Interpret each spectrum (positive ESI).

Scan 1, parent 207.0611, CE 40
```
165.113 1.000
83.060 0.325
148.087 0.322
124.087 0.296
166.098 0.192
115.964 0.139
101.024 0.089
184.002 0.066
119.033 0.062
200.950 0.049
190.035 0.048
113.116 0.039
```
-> Ion formula probably C6H11N2O6+. Much of the strong signal is not assigned to this ion. The spectrum may be mixed. Retention time: 8.3 min.

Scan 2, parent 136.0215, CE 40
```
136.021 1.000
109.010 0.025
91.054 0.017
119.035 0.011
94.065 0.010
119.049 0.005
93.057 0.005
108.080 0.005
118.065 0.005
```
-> Ion formula C7H6NS+; adduct and structure open. Retention time: 8.3 min.

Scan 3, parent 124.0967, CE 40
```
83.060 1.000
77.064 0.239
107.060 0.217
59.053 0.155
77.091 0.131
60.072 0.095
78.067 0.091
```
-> Unknown. The spectrum may be mixed. Retention time: 8.3 min.

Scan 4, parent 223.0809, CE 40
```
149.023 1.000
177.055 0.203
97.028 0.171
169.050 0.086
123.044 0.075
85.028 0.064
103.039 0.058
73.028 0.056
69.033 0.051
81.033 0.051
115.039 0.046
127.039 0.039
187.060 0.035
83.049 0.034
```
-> Ion C8H15O7+, likely [M+H]+ of C8H14O7; structure open. The spectrum may be mixed. Retention time: 8.3 min.

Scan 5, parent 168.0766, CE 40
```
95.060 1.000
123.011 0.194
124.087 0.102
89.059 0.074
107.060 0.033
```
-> Formula candidates: C7H10N3O2+ (score 0.88, explains 81%). Top candidate: [M+H]+ of C7H9N3O2. Assuming C7H10N3O2+: main product ions: 124.087 C6H10N3+, 95.060 C5H7N2+. The spectrum may be mixed. Retention time: 8.3 min.

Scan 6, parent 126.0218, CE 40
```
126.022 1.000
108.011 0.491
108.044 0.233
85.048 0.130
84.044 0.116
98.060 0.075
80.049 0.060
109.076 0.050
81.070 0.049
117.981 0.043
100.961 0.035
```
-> [M+H]+ of C2H7NO3S; best candidate, uncertain: Taurine, NCCS(=O)(=O)O. The spectrum may be mixed. Retention time: 8.3 min.

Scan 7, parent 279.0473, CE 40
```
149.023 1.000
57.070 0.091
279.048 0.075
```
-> Ion formula probably C11H12NaO7+. Another ion of the same compound would help confirm this. The spectrum may be mixed. Retention time: 8.3 min.
Fragment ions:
- 279.048 C11H12NaO7+ (precursor)
- 149.023 C8H5O3+
- 57.070 C4H9+

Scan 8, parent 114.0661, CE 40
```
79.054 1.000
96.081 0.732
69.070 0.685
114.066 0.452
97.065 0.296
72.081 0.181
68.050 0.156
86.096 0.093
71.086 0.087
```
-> Ion formula probably C4H8N3O+. The spectrum may be mixed. Retention time: 8.3 min.

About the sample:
Acquired on: Thermo Q Exactive HF-X Orbitrap
Method: data-dependent MS/MS, positive mode
Run type: pooled QC
Run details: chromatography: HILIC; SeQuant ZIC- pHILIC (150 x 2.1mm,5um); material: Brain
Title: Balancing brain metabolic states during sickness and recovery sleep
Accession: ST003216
